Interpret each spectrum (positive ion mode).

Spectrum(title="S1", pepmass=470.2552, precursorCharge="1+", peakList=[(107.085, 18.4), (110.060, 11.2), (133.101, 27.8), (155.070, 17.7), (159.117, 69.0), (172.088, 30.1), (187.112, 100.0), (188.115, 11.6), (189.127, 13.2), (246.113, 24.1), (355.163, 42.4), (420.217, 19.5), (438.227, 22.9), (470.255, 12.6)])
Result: Low-mass fragments fit 159.117 C12H15+, 133.101 C10H13+, 107.085 C8H11+. Formula: undetermined. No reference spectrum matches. tR 3.5 min.

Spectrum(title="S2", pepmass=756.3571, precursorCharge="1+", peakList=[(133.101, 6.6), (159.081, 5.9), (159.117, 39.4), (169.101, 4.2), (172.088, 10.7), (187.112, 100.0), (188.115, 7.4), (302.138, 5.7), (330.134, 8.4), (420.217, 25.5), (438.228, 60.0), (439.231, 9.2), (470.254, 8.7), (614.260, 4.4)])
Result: Tentative composition C36H50N7O11+. This ion alone may not settle the call. tR 3.5 min.
Assigned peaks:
  m/z 187.112 C13H15O+
  m/z 172.088 C12H12O+•
  m/z 169.101 C13H13+
  m/z 159.117 C12H15+
  m/z 159.081 C11H11O+
  m/z 133.101 C10H13+

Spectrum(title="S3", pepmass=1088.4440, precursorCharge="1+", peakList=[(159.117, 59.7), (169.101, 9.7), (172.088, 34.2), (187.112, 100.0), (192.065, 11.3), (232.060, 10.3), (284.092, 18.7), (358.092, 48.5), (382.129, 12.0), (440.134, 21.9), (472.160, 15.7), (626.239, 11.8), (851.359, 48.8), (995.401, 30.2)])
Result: Low-mass fragments fit 169.101 C13H13+, 159.117 C12H15+. Formula: undetermined. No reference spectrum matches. tR 3.5 min.

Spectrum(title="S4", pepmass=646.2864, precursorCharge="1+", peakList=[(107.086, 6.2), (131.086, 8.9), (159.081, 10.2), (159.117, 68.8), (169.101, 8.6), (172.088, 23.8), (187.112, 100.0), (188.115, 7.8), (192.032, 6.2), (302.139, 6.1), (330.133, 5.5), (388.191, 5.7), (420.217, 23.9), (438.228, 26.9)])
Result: Low-mass fragments fit 169.101 C13H13+, 159.117 C12H15+, 131.086 C10H11+, 107.086 C8H11+. Ranked ion formulas (unconfirmed): C33H44NO12+ (score 0.40, explains 93%). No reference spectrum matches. tR 3.5 min.

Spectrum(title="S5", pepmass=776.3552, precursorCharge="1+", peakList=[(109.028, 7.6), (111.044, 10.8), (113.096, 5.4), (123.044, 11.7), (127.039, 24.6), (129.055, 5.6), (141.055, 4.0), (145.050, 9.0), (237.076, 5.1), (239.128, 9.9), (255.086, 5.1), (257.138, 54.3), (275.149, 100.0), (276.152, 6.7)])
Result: Low-mass fragments fit 111.044 C6H7O2+, 109.028 C6H5O2+. Formula: undetermined. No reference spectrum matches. tR 3.5 min.

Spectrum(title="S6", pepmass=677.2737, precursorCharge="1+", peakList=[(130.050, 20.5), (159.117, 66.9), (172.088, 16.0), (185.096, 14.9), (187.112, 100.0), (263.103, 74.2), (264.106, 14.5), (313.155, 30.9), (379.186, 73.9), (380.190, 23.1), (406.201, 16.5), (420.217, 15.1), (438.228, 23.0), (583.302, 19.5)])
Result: Low-mass fragments fit 159.117 C12H15+, 130.050 C5H8NO3+. Formula: undetermined. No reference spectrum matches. tR 3.5 min.

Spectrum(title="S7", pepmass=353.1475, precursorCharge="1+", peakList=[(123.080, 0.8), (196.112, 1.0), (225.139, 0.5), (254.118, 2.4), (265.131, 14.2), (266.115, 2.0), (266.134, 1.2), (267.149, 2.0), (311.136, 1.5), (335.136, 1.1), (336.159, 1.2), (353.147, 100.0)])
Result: Tentative composition C18H22N2NaO4+. tR 3.6 min.
Assigned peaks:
  m/z 353.147 precursor
  m/z 335.136 C18H20N2NaO3+ (H2O lost)
  m/z 311.136 C16H20N2NaO3+ (C2H2O lost)
  m/z 267.149 C17H19N2O+ (CH3NaO3 lost)
  m/z 266.115 C15H17NNaO2+ (C3H5NO2 lost)
  m/z 265.131 C15H18N2NaO+ (C3H4O3 lost)
  m/z 254.118 C16H16NO2+ (C2H6NNaO2 lost)
  m/z 196.112 C14H14N+ (C4H8NNaO4 lost)
  m/z 123.080 C8H11O+

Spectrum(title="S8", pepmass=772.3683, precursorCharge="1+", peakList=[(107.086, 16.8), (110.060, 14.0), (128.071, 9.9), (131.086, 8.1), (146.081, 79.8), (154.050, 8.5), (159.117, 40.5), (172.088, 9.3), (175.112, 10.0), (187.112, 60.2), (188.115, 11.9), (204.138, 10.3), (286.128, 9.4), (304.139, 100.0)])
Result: Low-mass fragments fit 159.117 C12H15+, 154.050 C7H8NO3+, 146.081 C6H12NO3+, 131.086 C10H11+, 110.060 C6H8NO+, 107.086 C8H11+. Formula: undetermined. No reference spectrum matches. tR 3.6 min.

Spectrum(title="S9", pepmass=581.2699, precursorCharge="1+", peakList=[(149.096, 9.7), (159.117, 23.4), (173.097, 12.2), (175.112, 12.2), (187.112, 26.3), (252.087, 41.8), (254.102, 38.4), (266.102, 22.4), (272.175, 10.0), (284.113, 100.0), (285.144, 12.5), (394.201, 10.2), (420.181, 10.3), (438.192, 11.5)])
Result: Low-mass fragments fit 159.117 C12H15+, 149.096 C10H13O+. Ranked ion formulas (unconfirmed): C28H41N2O11+ (score 0.23, explains 92%). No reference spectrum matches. tR 3.6 min.

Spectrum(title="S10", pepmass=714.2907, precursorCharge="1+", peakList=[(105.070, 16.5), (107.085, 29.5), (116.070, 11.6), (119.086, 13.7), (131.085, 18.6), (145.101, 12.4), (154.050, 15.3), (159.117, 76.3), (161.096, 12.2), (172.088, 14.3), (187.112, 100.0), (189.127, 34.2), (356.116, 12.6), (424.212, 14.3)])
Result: Low-mass fragments fit 159.117 C12H15+, 145.101 C11H13+, 131.085 C10H11+, 119.086 C9H11+, 116.070 C5H10NO2+, 107.085 C8H11+, 105.070 C8H9+. Ranked ion formulas (unconfirmed): C40H44NO11+ (score 0.45, explains 92%); C28H48N3O18+ (score 0.11, explains 100%). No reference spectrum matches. tR 3.6 min.

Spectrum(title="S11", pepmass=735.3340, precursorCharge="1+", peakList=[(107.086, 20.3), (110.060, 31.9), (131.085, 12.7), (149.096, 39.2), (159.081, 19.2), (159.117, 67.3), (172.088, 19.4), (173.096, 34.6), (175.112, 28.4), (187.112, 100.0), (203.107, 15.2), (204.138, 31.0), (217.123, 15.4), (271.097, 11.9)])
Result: Tentative composition C36H51N2O14+. This ion alone may not settle the call. tR 3.6 min.
Assigned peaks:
  m/z 271.097 C16H15O4+
  m/z 217.123 C14H17O2+
  m/z 204.138 C13H18NO+
  m/z 203.107 C13H15O2+
  m/z 187.112 C13H15O+
  m/z 175.112 C12H15O+
  m/z 173.096 C12H13O+
  m/z 172.088 C12H12O+•
  m/z 159.117 C12H15+
  m/z 159.081 C11H11O+
  m/z 149.096 C10H13O+
  m/z 131.085 C10H11+
  m/z 110.060 C6H8NO+
  m/z 107.086 C8H11+

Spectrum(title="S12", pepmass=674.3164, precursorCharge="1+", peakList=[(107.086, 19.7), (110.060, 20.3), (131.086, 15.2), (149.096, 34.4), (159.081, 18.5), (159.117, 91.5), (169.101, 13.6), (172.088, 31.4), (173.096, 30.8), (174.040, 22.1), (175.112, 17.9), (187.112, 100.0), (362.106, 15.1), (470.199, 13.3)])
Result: Low-mass fragments fit 169.101 C13H13+, 159.117 C12H15+, 149.096 C10H13O+, 131.086 C10H11+, 110.060 C6H8NO+, 107.086 C8H11+. Formula: undetermined. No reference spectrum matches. tR 3.6 min.

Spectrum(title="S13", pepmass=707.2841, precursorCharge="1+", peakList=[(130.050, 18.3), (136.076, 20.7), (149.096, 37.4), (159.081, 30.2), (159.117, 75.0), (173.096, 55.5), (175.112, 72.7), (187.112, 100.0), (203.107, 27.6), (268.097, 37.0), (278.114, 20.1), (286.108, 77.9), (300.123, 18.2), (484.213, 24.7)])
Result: Low-mass fragments fit 159.117 C12H15+, 149.096 C10H13O+, 130.050 C5H8NO3+. Formula: undetermined. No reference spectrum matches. tR 3.6 min.

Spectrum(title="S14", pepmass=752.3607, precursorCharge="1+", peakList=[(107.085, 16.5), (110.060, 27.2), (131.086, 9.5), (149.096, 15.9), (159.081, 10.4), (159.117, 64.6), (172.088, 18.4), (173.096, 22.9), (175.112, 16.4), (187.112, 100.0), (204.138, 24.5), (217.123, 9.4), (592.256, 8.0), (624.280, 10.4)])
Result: Tentatively COC1C=CC=C(C)C(=O)NC2=CC(=O)C(NCCOC3OC(CO)C(O)C(O)C3O)=C(CC(C)CC(OC)C(O)C(C)C=C(C)C1OC(N)=O)C2=O or a related isomer (C36H53N3O14, [M+H]+). tR 3.6 min.
Candidates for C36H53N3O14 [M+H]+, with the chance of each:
  COC1C=CC=C(C)C(=O)NC2=CC(=O)C(NCCOC3OC(CO)C(O)C(O)C3O)=C(CC(C)CC(OC)C(O)C(C)C=C(C)C1OC(N)=O)C2=O 69%
  none of these 31%
Assigned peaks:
  m/z 624.280 C34H42NO10+ (C2H12N2O4 lost)
  m/z 592.256 C33H38NO9+ (C3H16N2O5 lost)
  m/z 217.123 C14H17O2+
  m/z 204.138 C13H18NO+
  m/z 187.112 C13H15O+
  m/z 175.112 C12H15O+
  m/z 173.096 C12H13O+
  m/z 172.088 C12H12O+•
  m/z 159.117 C12H15+
  m/z 159.081 C11H11O+
  m/z 149.096 C10H13O+
  m/z 131.086 C10H11+
  m/z 110.060 C6H8NO+
  m/z 107.085 C8H11+

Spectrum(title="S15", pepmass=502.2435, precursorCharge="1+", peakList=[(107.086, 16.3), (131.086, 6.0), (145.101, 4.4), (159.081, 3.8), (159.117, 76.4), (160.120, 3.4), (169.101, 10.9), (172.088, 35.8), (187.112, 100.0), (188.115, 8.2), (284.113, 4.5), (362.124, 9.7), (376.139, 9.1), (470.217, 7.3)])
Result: Tentative composition C27H36NO8+. tR 3.6 min.
Assigned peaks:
  m/z 470.217 C26H32NO7+ (CH4O lost)
  m/z 376.139 C19H22NO7+ (C8H14O lost)
  m/z 362.124 C18H20NO7+ (C9H16O lost)
  m/z 284.113 C13H18NO6+
  m/z 187.112 C13H15O+
  m/z 172.088 C12H12O+•
  m/z 169.101 C13H13+
  m/z 159.117 C12H15+
  m/z 145.101 C11H13+
  m/z 131.086 C10H11+
  m/z 107.086 C8H11+

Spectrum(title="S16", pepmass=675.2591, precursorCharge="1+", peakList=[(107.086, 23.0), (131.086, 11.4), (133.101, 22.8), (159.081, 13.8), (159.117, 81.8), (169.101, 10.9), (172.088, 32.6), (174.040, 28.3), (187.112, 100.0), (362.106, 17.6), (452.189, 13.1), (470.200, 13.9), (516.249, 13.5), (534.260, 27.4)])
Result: Low-mass fragments fit 169.101 C13H13+, 159.117 C12H15+, 133.101 C10H13+, 131.086 C10H11+, 107.086 C8H11+. Formula: undetermined. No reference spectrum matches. tR 3.6 min.

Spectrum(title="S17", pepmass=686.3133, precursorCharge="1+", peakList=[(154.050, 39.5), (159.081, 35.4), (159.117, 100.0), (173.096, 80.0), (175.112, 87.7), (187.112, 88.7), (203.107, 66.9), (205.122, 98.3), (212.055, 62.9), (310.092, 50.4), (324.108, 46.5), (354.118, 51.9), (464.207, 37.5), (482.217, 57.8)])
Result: Low-mass fragments fit 159.117 C12H15+, 154.050 C7H8NO3+. Formula: undetermined. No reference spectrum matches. tR 3.6 min.

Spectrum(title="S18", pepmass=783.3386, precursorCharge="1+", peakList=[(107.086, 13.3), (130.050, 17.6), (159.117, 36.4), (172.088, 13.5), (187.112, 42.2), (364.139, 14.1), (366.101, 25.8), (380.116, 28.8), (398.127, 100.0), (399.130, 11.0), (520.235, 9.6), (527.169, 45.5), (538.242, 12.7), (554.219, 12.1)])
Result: Low-mass fragments fit 159.117 C12H15+, 130.050 C5H8NO3+, 107.086 C8H11+. Formula: undetermined. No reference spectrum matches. tR 3.6 min.

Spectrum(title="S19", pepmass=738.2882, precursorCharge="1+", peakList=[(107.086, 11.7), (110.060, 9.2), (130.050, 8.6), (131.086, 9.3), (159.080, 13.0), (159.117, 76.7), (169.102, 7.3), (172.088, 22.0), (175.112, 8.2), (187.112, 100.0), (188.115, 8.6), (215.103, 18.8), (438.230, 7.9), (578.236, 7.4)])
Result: Low-mass fragments fit 169.102 C13H13+, 159.117 C12H15+, 131.086 C10H11+, 130.050 C5H8NO3+, 110.060 C6H8NO+, 107.086 C8H11+. Ranked ion formulas (unconfirmed): C38H48N3O8S2+ (score 0.33, explains 100%). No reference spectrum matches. tR 3.6 min.

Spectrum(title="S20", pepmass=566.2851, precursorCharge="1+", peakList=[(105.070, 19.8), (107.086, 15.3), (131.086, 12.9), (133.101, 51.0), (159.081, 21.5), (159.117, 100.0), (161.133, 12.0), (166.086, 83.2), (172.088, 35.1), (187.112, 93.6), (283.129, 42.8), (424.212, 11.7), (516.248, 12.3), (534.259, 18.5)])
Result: Losses from the precursor: CH4O to 534.259. Low-mass fragments fit 161.133 C12H17+, 159.117 C12H15+, 133.101 C10H13+, 131.086 C10H11+, 107.086 C8H11+, 105.070 C8H9+. Formula: undetermined. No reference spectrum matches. tR 3.6 min.

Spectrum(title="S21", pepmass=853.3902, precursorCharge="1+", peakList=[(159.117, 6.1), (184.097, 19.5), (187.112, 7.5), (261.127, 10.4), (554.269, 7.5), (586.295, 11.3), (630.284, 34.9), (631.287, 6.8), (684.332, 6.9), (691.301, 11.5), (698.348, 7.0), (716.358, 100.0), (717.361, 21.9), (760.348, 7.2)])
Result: Tentative composition C40H58N6NaO13+. This ion alone may not settle the call. tR 3.6 min.
Assigned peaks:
  m/z 187.112 C13H15O+
  m/z 184.097 C9H14NO3+
  m/z 159.117 C12H15+

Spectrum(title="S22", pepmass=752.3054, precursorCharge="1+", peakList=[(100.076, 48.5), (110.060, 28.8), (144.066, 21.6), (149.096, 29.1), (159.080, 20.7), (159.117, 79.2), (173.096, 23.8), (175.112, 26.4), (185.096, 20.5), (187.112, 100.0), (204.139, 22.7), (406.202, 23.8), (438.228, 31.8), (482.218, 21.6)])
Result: Low-mass fragments fit 159.117 C12H15+, 149.096 C10H13O+, 144.066 C6H10NO3+, 110.060 C6H8NO+, 100.076 C5H10NO+. Ranked ion formulas (unconfirmed): C43H46NO11+ (score 0.34, explains 100%). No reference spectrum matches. tR 3.6 min.

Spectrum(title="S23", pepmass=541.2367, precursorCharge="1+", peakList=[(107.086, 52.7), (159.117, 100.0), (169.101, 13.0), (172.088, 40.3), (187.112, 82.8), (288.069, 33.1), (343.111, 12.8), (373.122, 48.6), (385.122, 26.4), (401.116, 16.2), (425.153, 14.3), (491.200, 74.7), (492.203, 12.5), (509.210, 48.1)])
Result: C29H37N2O6S+; most likely C29H36N2O6S as [M+H]+. No structure assigned. tR 3.6 min.
Assigned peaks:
  m/z 509.210 C28H33N2O5S+ (CH4O lost)
  m/z 491.200 C28H31N2O4S+ (CH6O2 lost)
  m/z 425.153 C23H25N2O4S+ (C6H12O2 lost)
  m/z 401.116 C20H21N2O5S+ (C9H16O lost)
  m/z 385.122 C20H21N2O4S+ (C9H16O2 lost)
  m/z 373.122 C19H21N2O4S+ (C10H16O2 lost)
  m/z 343.111 C18H19N2O3S+ (C11H18O3 lost)
  m/z 288.069 C15H14NO3S+
  m/z 187.112 C13H15O+
  m/z 172.088 C12H12O+•
  m/z 169.101 C13H13+
  m/z 159.117 C12H15+
  m/z 107.086 C8H11+

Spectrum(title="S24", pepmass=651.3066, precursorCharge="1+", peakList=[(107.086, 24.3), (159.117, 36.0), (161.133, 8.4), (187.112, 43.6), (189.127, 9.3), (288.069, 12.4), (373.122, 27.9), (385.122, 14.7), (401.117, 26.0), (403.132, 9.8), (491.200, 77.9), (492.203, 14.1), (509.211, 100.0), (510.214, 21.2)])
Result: Low-mass fragments fit 161.133 C12H17+, 159.117 C12H15+, 107.086 C8H11+. Ranked ion formulas (unconfirmed): C39H43N2O7+ (score 0.09, explains 94%). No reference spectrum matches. tR 3.7 min.

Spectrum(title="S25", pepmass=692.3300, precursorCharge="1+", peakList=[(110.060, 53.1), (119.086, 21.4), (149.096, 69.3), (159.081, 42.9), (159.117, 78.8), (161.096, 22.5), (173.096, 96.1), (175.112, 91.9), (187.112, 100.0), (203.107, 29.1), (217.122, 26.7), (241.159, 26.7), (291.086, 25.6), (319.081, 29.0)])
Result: Low-mass fragments fit 159.117 C12H15+, 149.096 C10H13O+, 119.086 C9H11+, 110.060 C6H8NO+. Ranked ion formulas (unconfirmed): C35H50NO13+ (score 0.15, explains 100%). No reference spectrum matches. tR 3.7 min.

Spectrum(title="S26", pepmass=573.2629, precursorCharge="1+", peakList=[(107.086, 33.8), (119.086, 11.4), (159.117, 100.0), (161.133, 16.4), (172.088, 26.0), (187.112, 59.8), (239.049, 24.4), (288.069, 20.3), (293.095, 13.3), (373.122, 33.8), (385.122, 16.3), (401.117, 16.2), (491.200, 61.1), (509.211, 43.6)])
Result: Low-mass fragments fit 161.133 C12H17+, 159.117 C12H15+, 119.086 C9H11+, 107.086 C8H11+. Ranked ion formulas (unconfirmed): C30H41N2O7S+ (score 0.11, explains 100%). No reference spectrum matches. tR 3.7 min.

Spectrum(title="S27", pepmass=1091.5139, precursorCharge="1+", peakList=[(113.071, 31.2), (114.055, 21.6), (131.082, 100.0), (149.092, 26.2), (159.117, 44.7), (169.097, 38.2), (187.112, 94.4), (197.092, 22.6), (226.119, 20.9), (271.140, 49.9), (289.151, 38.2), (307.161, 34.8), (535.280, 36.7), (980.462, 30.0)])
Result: Low-mass fragments fit 159.117 C12H15+, 149.092 C5H13N2O3+, 131.082 C5H11N2O2+, 114.055 C5H8NO2+, 113.071 C5H9N2O+. Formula: undetermined. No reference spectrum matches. tR 3.7 min.

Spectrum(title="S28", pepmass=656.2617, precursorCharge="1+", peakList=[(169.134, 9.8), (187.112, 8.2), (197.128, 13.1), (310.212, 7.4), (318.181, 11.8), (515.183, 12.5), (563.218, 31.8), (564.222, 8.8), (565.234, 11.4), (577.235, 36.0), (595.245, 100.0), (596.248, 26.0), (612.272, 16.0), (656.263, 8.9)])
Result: Losses from the precursor: CO2 to 612.272. Low-mass fragments fit 169.134 C9H17N2O+. Formula: undetermined. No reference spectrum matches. tR 3.7 min.

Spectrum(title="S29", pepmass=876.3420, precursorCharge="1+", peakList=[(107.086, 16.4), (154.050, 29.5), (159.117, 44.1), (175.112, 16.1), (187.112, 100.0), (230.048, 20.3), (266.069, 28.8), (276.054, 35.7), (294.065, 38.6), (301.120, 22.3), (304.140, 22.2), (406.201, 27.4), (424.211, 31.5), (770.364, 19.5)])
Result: Low-mass fragments fit 159.117 C12H15+, 154.050 C7H8NO3+, 107.086 C8H11+. Formula: undetermined. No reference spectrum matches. tR 3.7 min.

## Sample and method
Organism: Streptomyces sp.
Mass spectrometer: Q Exactive
Medium: ISP-2 agar
Time: 14 days
Method: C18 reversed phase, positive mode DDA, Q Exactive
Extract: methanol
Material: culture extract
Study: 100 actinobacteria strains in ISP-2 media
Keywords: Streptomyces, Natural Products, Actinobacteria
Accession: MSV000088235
